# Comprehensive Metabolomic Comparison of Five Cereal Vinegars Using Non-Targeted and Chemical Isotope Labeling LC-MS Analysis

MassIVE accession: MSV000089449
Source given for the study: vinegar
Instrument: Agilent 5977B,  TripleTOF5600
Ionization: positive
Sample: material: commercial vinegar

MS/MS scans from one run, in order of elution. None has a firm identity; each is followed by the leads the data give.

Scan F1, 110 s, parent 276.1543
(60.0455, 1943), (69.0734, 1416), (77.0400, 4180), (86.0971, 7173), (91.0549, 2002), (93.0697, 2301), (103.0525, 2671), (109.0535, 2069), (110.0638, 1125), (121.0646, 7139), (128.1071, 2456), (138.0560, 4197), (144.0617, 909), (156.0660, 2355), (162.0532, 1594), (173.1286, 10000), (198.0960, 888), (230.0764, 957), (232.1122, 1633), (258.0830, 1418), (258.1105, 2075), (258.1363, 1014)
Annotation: By mass alone: 93.0697 C7H9+, 91.0549 C7H7+, 86.0971 C5H12N+, 60.0455 C2H6NO+. Often a marker: 91.0549 (benzyl or tropylium), 86.0971 (leucine or isoleucine immonium); isomers are possible. Tentative formulas, best first: C11H22N3O5+ (59% of fragment height). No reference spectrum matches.

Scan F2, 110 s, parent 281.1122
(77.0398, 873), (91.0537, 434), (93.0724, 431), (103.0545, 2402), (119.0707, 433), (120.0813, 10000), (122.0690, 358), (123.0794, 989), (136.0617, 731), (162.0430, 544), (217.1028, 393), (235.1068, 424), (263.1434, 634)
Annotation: [M+H]+ of C13H16N2O5; a weak lead is H-phe-asp-oh, NC(Cc1ccccc1)C(=O)NC(CC(=O)O)C(=O)O or something close to it.
Fragment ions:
235.1068 = C12H15N2O3+ (loss of CH2O2)
120.0813 = C8H10N+
119.0707 = C5H11O3+
103.0545 = C8H7+
91.0537 = C7H7+
Ranked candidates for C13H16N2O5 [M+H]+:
H-phe-asp-oh, NC(Cc1ccccc1)C(=O)NC(CC(=O)O)C(=O)O: 64%
none of these: 36%

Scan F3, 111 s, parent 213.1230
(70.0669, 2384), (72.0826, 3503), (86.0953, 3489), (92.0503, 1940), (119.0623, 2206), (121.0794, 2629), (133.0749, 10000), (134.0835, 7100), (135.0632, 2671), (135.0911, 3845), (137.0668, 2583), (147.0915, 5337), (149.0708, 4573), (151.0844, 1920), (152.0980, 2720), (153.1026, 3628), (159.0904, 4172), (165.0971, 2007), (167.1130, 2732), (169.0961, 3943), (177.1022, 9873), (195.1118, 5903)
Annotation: Mass differences fit 2 H2O to 177.1022, C2H4O2 to 153.1026. By mass alone: 147.0915 C9H11N2+, 92.0503 C6H6N+. No formula scored well. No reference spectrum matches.

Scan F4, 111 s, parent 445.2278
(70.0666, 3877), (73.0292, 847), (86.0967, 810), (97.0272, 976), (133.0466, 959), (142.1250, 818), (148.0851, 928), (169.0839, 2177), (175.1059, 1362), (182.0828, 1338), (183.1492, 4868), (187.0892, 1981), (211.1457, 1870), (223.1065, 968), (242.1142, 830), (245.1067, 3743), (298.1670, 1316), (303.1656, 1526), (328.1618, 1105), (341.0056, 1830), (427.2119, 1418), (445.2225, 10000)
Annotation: By mass alone: 86.0967 C5H12N+, 73.0292 C3H5O2+. Often a marker: 86.0967 (leucine or isoleucine immonium); isomers are possible. No formula scored well. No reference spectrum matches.

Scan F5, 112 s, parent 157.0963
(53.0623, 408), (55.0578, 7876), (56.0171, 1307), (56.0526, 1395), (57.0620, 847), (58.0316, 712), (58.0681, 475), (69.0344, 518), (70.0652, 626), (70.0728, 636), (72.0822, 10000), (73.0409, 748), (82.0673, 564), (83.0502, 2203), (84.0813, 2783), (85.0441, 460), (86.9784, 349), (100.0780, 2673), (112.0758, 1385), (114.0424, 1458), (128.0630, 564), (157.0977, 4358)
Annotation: Mass differences fit CH3NO to 112.0758. By mass alone: 84.0813 C5H10N+, 83.0502 C5H7O+, 70.0652 C4H8N+, 69.0344 C4H5O+. Often a marker: 84.0813 (lysine or pipecolate immonium); isomers are possible. No formula scored well. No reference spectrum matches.

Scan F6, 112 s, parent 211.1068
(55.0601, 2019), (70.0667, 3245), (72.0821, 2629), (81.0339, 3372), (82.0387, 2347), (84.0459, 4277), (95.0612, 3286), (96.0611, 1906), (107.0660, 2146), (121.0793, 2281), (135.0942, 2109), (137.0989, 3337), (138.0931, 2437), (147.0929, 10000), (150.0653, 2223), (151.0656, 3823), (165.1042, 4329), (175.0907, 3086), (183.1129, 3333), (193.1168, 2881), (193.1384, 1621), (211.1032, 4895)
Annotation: Likely formula C10H14N2O3 ([M+H]+, ion C10H15N2O3+).

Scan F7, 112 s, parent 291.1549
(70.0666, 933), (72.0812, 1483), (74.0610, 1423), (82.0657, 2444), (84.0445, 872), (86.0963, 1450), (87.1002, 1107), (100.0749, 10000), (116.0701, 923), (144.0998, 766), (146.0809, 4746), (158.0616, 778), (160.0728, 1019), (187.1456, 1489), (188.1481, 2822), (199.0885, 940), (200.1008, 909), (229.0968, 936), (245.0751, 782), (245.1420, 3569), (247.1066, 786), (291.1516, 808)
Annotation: By mass alone: 146.0809 C6H12NO3+, 116.0701 C5H10NO2+, 86.0963 C5H12N+, 84.0445 C4H6NO+, 82.0657 C5H8N+, 74.0610 C3H8NO+, 72.0812 C4H10N+. No formula scored well. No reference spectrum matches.

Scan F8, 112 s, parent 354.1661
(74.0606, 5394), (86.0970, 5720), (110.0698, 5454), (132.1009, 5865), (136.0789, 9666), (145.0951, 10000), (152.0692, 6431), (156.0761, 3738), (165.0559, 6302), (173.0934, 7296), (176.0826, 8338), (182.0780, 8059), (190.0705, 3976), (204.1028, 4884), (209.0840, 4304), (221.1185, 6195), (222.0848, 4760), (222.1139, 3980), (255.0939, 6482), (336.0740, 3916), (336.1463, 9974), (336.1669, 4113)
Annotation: By mass alone: 86.0970 C5H12N+, 74.0606 C3H8NO+. Often a marker: 86.0970 (leucine or isoleucine immonium); isomers are possible. No formula scored well. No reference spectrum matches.
